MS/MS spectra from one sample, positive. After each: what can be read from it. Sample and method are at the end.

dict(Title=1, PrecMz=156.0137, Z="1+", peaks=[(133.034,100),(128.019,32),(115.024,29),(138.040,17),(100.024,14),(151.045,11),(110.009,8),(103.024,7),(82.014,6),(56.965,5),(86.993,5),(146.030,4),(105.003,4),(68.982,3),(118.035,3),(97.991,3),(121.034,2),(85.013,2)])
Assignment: Likely magnesium adduct ion: MgC5H5N2ONa+. (p = 0.55). It comes off at 0.5 min.

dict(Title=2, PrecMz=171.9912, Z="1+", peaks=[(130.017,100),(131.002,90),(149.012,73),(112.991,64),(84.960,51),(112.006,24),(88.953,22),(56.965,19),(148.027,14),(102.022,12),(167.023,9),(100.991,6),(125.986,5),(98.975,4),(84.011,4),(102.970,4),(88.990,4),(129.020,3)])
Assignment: Likely calcium adduct ion: CaC5H5N2ONa+. (p = 0.83). It comes off at 0.5 min.

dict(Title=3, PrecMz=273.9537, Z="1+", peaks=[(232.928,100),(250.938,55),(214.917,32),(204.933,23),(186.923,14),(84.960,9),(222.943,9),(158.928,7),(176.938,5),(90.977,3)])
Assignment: Reads as inorganic or metal-containing ion. (p = 0.80). It comes off at 0.6 min.

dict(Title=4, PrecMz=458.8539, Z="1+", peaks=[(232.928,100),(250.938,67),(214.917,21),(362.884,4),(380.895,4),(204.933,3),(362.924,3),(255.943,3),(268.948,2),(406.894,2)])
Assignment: Reads as inorganic or metal-containing ion. (p = 0.80). It comes off at 0.6 min.

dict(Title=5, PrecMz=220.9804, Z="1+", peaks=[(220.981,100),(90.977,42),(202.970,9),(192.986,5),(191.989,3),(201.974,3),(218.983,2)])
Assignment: Reads as inorganic or metal-containing ion. (p = 0.80). It comes off at 0.6 min.

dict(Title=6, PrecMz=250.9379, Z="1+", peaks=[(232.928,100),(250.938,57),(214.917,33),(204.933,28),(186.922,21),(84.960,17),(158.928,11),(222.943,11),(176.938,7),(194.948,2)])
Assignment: Reads as inorganic or metal-containing ion. (p = 0.80). It comes off at 0.6 min.

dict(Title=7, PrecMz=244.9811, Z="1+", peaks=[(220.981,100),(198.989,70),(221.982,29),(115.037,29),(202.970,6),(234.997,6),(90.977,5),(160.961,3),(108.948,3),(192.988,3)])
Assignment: Reads as inorganic or metal-containing ion. (p = 0.80). It comes off at 0.6 min.

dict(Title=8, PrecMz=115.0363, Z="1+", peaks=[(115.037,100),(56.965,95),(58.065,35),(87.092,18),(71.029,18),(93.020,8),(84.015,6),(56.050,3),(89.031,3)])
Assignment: No formula scored well. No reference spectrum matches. It comes off at 0.6 min.

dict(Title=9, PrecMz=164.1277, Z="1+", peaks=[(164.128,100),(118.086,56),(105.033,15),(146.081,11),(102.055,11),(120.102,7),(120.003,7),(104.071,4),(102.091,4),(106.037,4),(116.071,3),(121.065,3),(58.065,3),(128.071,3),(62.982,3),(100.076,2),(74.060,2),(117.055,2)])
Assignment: Best ion formula, uncertain: C7H18NO3+. This ion alone may not settle the call. (p = 0.83). It comes off at 0.6 min.
Peaks:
  58.065 C3H8N+
  100.076 C5H10NO+ loss of C2H8O2
  102.055 C4H8NO2+ loss of C3H10O
  102.091 C5H12NO+ loss of C2H6O2
  104.071 C4H10NO2+ loss of C3H8O
  116.071 C5H10NO2+ loss of C2H8O
  118.086 C5H12NO2+ loss of C2H6O
  120.102 C5H14NO2+ loss of C2H4O
  164.128 C7H18NO3+ (precursor)

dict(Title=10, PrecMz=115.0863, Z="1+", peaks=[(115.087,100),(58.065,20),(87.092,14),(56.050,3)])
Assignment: [M+H]+ of C5H10N2O; best candidate, uncertain: 1,3-Dimethyl-2-imidazolidinone, CN1CCN(C)C1=O. (p = 0.68). It comes off at 0.7 min.
Peaks:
  56.050 C3H6N+ loss of C2H5NO
  58.065 C3H8N+ loss of C2H3NO
  87.092 C4H11N2+ loss of CO
  115.087 C5H11N2O+ (precursor)
Chance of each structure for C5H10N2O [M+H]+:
  1,3-Dimethyl-2-imidazolidinone, CN1CCN(C)C1=O: 68%
  1-methylpiperazin-2-one, CN1CCNCC1=O: 7%
  something else: 25%

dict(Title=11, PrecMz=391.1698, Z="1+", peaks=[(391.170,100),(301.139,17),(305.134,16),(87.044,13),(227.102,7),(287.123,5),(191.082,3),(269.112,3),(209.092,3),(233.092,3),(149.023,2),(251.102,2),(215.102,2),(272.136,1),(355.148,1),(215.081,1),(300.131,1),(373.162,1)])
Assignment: [M+H]+ of C16H26N2O9; a weak lead is O=C(O)CCCOC(CO)C(O)C(O)c1cnc(CC(O)C(O)CO)cn1 or something close to it. (p = 0.52). It comes off at 0.7 min.
Peaks:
  87.044 C4H7O2+
  149.023 C8H5O3+
  191.082 C10H11N2O2+
  209.092 C10H13N2O3+
  215.081 C12H11N2O2+
  215.102 C9H15N2O4+
  227.102 C10H15N2O4+
  269.112 C12H17N2O5+
  287.123 C12H19N2O6+
  301.139 C13H21N2O6+ loss of C3H6O3
  305.134 C12H21N2O7+ loss of C4H6O2
  391.170 C16H27N2O9+ (precursor)

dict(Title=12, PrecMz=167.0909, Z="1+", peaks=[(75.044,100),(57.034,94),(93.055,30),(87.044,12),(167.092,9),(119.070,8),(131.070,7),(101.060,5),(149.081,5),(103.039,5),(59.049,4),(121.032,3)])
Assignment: [M+H]+ of C6H14O5, probably Diglycerol, OCC(O)COCC(O)CO. (p = 0.74). It comes off at 0.7 min.
Peaks:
  57.034 C3H5O+
  75.044 C3H7O2+ loss of C3H8O3
  87.044 C4H7O2+ loss of C2H8O3
  93.055 C3H9O3+ loss of C3H6O2
  101.060 C5H9O2+ loss of CH6O3
  103.039 C4H7O3+ loss of C2H8O2
  119.070 C5H11O3+ loss of CH4O2
  131.070 C6H11O3+ loss of 2 H2O
  149.081 C6H13O4+ loss of H2O
  167.092 C6H15O5+ (precursor)
Chance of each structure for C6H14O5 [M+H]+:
  Diglycerol, OCC(O)COCC(O)CO: 74%
  something else: 26%

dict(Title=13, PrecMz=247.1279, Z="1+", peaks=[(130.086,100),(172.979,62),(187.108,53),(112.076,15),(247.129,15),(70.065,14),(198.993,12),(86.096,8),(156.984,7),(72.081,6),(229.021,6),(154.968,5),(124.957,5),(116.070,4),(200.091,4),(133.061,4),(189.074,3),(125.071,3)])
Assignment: Likely formula C10H18N2O5 ([M+H]+, ion C10H19N2O5+). (p = 0.85). It comes off at 0.7 min.
Peaks:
  70.065 C4H8N+
  72.081 C4H10N+
  86.096 C5H12N+
  112.076 C6H10NO+
  116.070 C5H10NO2+
  130.086 C6H12NO2+
  187.108 C8H15N2O3+ loss of C2H4O2
  200.091 C9H14NO4+ loss of CH5NO
  247.129 C10H19N2O5+ (precursor)

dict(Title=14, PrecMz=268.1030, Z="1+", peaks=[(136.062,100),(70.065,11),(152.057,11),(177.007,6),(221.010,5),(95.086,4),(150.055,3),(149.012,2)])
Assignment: [M+H]+ of C10H13N5O4, probably Adenosine, Nc1ncnc2c1ncn2C1OC(CO)C(O)C1O. Likely class: Purine nucleosides. (p = 0.70). It comes off at 0.7 min.
Peaks:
  70.065 C4H8N+
  95.086 C7H11+
  136.062 C5H6N5+ protonated adenine
  152.057 C5H6N5O+
Chance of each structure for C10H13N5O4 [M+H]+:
  Adenosine, Nc1ncnc2c1ncn2C1OC(CO)C(O)C1O: 70%
  something else: 30%

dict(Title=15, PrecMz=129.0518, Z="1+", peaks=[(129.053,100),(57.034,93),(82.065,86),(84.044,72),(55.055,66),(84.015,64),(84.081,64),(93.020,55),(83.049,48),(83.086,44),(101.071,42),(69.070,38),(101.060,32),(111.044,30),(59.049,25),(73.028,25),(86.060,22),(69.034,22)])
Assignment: By mass alone: 84.044 C4H6NO+, 73.028 C3H5O2+, 59.049 C3H7O+, 57.034 C3H5O+. Often a marker: 84.044 (glutamate or glutamine fragment); isomers are possible. No formula scored well. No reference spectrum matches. It comes off at 0.7 min.

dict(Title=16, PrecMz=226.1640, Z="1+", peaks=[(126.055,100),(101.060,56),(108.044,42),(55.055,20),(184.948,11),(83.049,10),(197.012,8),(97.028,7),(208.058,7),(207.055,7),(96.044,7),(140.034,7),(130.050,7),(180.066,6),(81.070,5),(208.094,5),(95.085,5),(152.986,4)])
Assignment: By mass alone: 81.070 C6H9+, 55.055 C4H7+. No formula scored well. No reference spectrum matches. It comes off at 0.7 min.

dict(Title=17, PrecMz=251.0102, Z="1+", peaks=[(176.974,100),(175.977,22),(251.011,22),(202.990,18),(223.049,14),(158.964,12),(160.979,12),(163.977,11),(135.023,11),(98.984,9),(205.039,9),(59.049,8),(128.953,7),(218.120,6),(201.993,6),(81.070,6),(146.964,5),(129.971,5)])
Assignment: No formula scored well. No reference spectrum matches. It comes off at 0.8 min.

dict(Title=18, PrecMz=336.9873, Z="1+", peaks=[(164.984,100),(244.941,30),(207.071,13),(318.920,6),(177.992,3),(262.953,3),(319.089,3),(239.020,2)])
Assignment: Reads as inorganic or metal-containing ion. (p = 0.80). It comes off at 0.8 min.

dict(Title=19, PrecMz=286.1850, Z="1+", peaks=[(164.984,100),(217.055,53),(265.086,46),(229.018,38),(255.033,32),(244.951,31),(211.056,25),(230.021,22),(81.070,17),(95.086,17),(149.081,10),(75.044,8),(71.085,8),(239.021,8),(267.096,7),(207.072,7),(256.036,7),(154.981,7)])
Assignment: By mass alone: 95.086 C7H11+, 81.070 C6H9+, 75.044 C3H7O2+, 71.085 C5H11+. No formula scored well. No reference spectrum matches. It comes off at 1.0 min.

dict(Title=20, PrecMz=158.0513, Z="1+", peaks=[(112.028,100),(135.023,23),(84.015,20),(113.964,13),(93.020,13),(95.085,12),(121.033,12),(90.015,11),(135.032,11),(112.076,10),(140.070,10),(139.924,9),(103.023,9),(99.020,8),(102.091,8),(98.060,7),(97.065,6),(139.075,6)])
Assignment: By mass alone: 112.076 C6H10NO+, 98.060 C5H8NO+, 97.065 C6H9O+. No formula scored well. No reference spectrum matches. It comes off at 1.0 min.

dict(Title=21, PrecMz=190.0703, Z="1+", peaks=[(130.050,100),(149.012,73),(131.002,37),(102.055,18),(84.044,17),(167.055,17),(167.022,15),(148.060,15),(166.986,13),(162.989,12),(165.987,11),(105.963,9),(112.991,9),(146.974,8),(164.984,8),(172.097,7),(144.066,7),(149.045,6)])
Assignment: Ion formula C7H12NO5+; adduct and structure open. A better scan would help confirm this. It comes off at 1.0 min.

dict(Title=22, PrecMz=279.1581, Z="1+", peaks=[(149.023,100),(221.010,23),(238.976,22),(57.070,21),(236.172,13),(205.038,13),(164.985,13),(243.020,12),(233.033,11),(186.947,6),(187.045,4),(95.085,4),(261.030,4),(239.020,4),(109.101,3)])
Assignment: Likely formula C16H22O4 ([M+H]+, ion C16H23O4+). (p = 0.82). It comes off at 1.3 min.
Peaks:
  57.070 C4H9+
  149.023 C8H5O3+
Chance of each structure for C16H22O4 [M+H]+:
  Dibutyl phthalate, CCCCOC(=O)c1ccccc1C(=O)OCCCC: 33%
  Diisobutyl phthalate, CC(C)COC(=O)c1ccccc1C(=O)OCC(C)C: 8%
  MEHP, CCCCC(CC)COC(=O)c1ccccc1C(=O)O: 3%
  something else: 56%

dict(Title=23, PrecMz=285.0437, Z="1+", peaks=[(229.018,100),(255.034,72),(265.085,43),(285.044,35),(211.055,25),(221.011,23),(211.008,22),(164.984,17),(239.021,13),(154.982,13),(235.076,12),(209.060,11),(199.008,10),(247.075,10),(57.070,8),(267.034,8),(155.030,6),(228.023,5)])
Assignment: Precursor loses CH2O to 255.034. By mass alone: 57.070 C4H9+. No formula scored well. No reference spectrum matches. It comes off at 1.4 min.

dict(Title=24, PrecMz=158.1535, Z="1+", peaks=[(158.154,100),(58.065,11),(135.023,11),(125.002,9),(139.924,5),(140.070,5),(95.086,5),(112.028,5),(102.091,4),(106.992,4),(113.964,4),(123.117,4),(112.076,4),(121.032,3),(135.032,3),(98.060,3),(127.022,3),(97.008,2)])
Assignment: Best ion formula, uncertain: C9H20NO+. A better scan would help confirm this. It comes off at 1.5 min.

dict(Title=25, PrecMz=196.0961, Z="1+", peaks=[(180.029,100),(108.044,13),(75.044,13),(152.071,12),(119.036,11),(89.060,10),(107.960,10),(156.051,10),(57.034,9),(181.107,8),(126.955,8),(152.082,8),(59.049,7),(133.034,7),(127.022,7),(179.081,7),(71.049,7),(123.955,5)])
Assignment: Likely formula C10H13NO3 ([M+H]+, ion C10H14NO3+). Much of the strong signal is not assigned to this ion. It comes off at 1.7 min.

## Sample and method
Study organism: Mammalia
Instrument: Q Exactive
Method: LC-MS/MS, Q Exactive, DDA
Title: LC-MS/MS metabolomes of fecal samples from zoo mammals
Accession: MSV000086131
